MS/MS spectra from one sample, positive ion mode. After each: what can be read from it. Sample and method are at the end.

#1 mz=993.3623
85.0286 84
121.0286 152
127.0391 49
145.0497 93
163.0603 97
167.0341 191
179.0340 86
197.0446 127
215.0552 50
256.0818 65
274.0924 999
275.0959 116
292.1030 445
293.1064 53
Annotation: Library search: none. No formula scored well. Small ions: 163.0603 C6H11O5+, 145.0497 C6H9O4+, 85.0286 C4H5O2+. RT 0.3 min.

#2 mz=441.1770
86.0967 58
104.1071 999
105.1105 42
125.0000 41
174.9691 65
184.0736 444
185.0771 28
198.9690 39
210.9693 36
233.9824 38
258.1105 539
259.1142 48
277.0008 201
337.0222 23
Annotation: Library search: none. No formula scored well. Small ions: 104.1071 C5H14NO+, 86.0967 C5H12N+. Commonly read as 104.1071 (choline), though other structures fit. RT 0.4 min.

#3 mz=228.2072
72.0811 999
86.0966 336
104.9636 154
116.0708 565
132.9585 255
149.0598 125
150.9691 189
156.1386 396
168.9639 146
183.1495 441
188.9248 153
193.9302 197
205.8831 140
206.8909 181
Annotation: Tentative composition C12H26N3O+. This scan alone may not settle the call. RT 0.4 min.

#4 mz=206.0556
85.0286 35
86.0320 30
86.0966 208 C5H12N+
103.0504 25
128.9510 44
146.9820 999 C2H5NaO4P+ (C3H9N lost)
147.9851 23
189.0506 34
206.0556 301 C5H14NNaO4P+ (precursor)
Annotation: [M+Na]+ of C5H14NO4P, probably Phosphocholine, C[N+](C)(C)CCOP(=O)([O-])O. Confidence 0.88. RT 0.4 min.
Chance of each structure for C5H14NO4P [M+Na]+: Phosphocholine, C[N+](C)(C)CCOP(=O)([O-])O (0.88) | none of these (0.12)

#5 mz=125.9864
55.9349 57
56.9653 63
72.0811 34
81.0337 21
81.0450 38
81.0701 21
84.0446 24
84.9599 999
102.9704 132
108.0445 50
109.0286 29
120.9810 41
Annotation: Likely calcium adduct ion: CaC3H4NO2+. Confidence 0.65. RT 0.4 min.

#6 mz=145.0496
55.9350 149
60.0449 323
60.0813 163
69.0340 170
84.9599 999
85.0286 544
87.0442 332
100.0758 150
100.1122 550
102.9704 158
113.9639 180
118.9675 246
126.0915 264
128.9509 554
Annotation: Ion formula C6H9O4+; adduct and structure open. This scan alone may not settle the call. Much of the strong signal is not assigned to this ion. RT 0.4 min.

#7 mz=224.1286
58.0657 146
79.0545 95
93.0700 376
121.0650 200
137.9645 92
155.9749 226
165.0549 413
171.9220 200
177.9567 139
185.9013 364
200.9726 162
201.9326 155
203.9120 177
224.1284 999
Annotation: Tentative composition C12H18NO3+. RT 0.4 min.

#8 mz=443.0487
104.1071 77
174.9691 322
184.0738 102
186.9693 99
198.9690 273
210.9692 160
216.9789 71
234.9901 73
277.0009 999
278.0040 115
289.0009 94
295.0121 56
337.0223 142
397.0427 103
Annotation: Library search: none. No formula scored well. Mass differences fit CH2O2 to 397.0427. Small ions: 104.1071 C5H14NO+. RT 0.4 min.

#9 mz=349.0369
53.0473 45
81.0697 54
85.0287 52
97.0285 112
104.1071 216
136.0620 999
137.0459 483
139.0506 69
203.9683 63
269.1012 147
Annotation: Ion formula C12H14KN4O4S+; adduct and structure open. Another ion of the same compound would help confirm this. RT 0.4 min.

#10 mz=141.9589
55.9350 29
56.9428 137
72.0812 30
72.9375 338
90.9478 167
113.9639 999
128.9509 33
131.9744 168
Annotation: Reads as inorganic or metal-containing ion. Confidence 0.80. RT 0.4 min.

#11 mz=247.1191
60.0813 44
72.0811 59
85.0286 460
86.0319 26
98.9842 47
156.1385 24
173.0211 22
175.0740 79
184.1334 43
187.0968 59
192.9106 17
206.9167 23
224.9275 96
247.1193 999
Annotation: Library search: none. Tentative formulas, best first: C12H15N4O2+, score 0.13. Mass differences fit C2H4O2 to 187.0968. Small ions: 156.1385 C9H18NO+, 85.0286 C4H5O2+, 72.0811 C4H10N+, 60.0813 C3H10N+. Commonly read as 85.0286 (the acylcarnitine marker), though other structures fit. RT 0.4 min.

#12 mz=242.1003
62.0605 53 C2H8NO+
81.0701 82 C6H9+
85.0285 124 C4H5O2+
86.0966 53 C5H12N+
98.9842 81
102.0915 297 C5H12NO+
109.0285 105 C6H5O2+
112.0369 112 C3H7NNaO2+
123.1169 116
127.0391 65 C6H7O3+
153.0523 65 C6H10NaO3+ (C3H7NO2 lost)
193.1389 77
224.0902 96 C9H15NNaO4+ (H2O lost)
242.1001 999 C9H17NNaO5+ (precursor)
Annotation: [M+Na]+ of C9H17NO5; a weak lead is pantothenic acid, CC(C)(CO)C(O)C(=O)NCCC(=O)O or something close to it. Confidence 0.63. RT 0.5 min.
Chance of each structure for C9H17NO5 [M+Na]+: pantothenic acid, CC(C)(CO)C(O)C(=O)NCCC(=O)O (0.50) | 3-[(3,5-dihydroxy-3-methylpentanoyl)amino]propanoic acid, CC(O)(CCO)CC(=O)NCCC(=O)O (0.03) | none of these (0.47)

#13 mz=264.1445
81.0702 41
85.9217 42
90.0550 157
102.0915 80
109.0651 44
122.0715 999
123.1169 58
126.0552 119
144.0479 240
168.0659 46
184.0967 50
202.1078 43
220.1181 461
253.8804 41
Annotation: Ion formula C11H22NO6+; adduct and structure open. This scan alone may not settle the call. RT 0.5 min.

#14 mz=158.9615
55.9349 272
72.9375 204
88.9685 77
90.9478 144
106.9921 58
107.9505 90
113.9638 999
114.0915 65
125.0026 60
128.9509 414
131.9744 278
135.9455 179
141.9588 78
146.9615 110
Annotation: Reads as inorganic or metal-containing ion. Confidence 0.80. RT 0.5 min.

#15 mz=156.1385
55.0548 30
57.0705 175 C4H9+ (C5H9NO lost)
58.0657 177 C3H8N+ (C6H10O lost)
72.0812 999 C4H10N+ (C5H8O lost)
73.0845 43
97.0078 26
106.9921 57
111.9685 34
125.0027 53
126.9556 23
Annotation: Ion C9H18NO+, likely [M+H]+ of C9H17NO; structure open. Confidence 0.79. RT 0.5 min.

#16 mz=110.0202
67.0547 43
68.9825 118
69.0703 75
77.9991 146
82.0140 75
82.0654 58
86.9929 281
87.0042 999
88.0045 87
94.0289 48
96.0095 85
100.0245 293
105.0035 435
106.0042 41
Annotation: Likely magnesium adduct ion: MgC2H4N3O+. Confidence 0.65. RT 0.5 min.

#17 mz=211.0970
58.0657 81
90.0551 26
105.0336 614 C7H5O+ benzoyl
106.0368 64
149.0600 999 C9H9O2+ (C2H6O2 lost)
150.0634 114
151.0753 23
168.1135 38
170.9144 36
187.9170 157
188.9253 51
192.1024 24
193.9301 185
205.9279 37
Annotation: [M+H]+ of C11H14O4, probably 2-(2-Hydroxyethoxy)ethyl benzoate, O=C(OCCOCCO)c1ccccc1. Class: Benzene and substituted derivatives. Confidence 0.76. RT 0.5 min.
Chance of each structure for C11H14O4 [M+H]+: 2-(2-Hydroxyethoxy)ethyl benzoate, O=C(OCCOCCO)c1ccccc1 (0.76) | none of these (0.24)

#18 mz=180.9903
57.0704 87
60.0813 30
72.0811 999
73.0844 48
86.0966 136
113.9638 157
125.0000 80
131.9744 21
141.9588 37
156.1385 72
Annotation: Reads as inorganic or metal-containing ion. This scan alone may not settle the call. Confidence 0.78. RT 0.6 min.

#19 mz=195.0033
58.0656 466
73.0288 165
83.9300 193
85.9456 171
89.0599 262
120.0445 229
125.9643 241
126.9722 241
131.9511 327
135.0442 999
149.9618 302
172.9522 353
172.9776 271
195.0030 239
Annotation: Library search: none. No formula scored well. RT 0.6 min.

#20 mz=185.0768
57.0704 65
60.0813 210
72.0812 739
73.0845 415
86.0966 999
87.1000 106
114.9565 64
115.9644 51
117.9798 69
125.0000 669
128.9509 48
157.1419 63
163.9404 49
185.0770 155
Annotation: Ion formula C5H15NO4P+; adduct and structure open. What was isolated is the M+1 isotope of that ion. Confidence 0.98. RT 0.6 min.

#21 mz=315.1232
81.0701 23
102.0915 237
105.0336 135 C7H5O+ benzoyl
123.1169 55
149.0600 999 C9H9O2+
150.0633 71
216.1235 80
Annotation: [M+H]+ of C18H18O5, probably Diethylene glycol dibenzoate, O=C(OCCOCCOC(=O)c1ccccc1)c1ccccc1. Confidence 0.82. RT 0.6 min.
Chance of each structure for C18H18O5 [M+H]+: Diethylene glycol dibenzoate, O=C(OCCOCCOC(=O)c1ccccc1)c1ccccc1 (0.82) | none of these (0.18)

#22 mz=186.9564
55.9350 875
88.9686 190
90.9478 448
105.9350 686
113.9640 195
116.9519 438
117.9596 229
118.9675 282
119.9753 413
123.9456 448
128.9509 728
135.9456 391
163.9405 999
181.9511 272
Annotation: Reads as inorganic or metal-containing ion. Confidence 0.80. RT 0.6 min.

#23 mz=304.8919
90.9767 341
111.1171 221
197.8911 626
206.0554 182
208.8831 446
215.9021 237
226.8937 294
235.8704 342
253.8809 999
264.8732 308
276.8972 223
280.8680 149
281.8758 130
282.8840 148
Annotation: Reads as inorganic or metal-containing ion. Confidence 0.80. RT 0.6 min.

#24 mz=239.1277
59.0497 324 C3H7O+
73.0288 89 C3H5O2+
101.0598 327 C5H9O2+
105.0337 999 C7H5O+
106.0370 86
149.0600 683 C9H9O2+ (C4H10O2 lost)
163.0756 853 C10H11O2+ (C3H8O2 lost)
170.9138 108
181.0492 102 C9H9O4+ (C4H10 lost)
185.9017 109
188.9248 99
193.9302 253
211.9409 105
215.9114 179
Annotation: Tentative composition C13H19O4+. Confidence 0.71. RT 0.6 min.

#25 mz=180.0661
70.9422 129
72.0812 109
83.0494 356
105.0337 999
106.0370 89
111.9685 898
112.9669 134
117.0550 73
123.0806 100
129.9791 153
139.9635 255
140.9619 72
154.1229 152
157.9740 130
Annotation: Ion formula C9H10NO3+; adduct and structure open. Much of the strong signal is not assigned to this ion. RT 0.6 min.

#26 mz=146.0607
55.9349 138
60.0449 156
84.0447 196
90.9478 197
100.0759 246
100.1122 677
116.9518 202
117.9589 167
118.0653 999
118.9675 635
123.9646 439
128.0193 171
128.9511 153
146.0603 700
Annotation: Tentative composition C9H8NO+. Much of the strong signal is not assigned to this ion. RT 0.6 min.

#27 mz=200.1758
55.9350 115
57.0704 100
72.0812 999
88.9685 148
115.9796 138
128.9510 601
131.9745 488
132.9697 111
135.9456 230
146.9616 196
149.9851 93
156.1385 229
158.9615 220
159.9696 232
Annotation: Ion formula C10H22N3O+; adduct and structure open. Another ion of the same compound would help confirm this. Much of the strong signal is not assigned to this ion. RT 0.7 min.

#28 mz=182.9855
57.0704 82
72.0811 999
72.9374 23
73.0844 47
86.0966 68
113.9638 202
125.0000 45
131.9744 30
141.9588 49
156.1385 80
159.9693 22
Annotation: Likely iron adduct ion: FeC5H7N2O2+. This scan alone may not settle the call. Confidence 0.80. RT 0.7 min.

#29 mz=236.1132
55.9349 29
57.0341 79 C3H5O+
86.0967 23
90.0551 35
90.9768 128
117.0548 36
126.1279 24
159.0654 999 C7H11O4+ (C2H7NO2 lost)
160.0688 69
163.0755 20
183.9124 52
201.9228 21
203.0662 23
213.9231 118
Annotation: [M+NH4]+ of C9H14O6; best candidate, uncertain: triacetin, CC(=O)OCC(COC(C)=O)OC(C)=O. Confidence 0.63. RT 0.7 min.
Chance of each structure for C9H14O6 [M+NH4]+: triacetin, CC(=O)OCC(COC(C)=O)OC(C)=O (0.63) | none of these (0.37)

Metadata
Species: Mus musculus
Mass spectrometer: Q Exactive
Sample: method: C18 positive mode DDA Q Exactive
Data set: Maternal Infant Mouse Antibiotics
MassIVE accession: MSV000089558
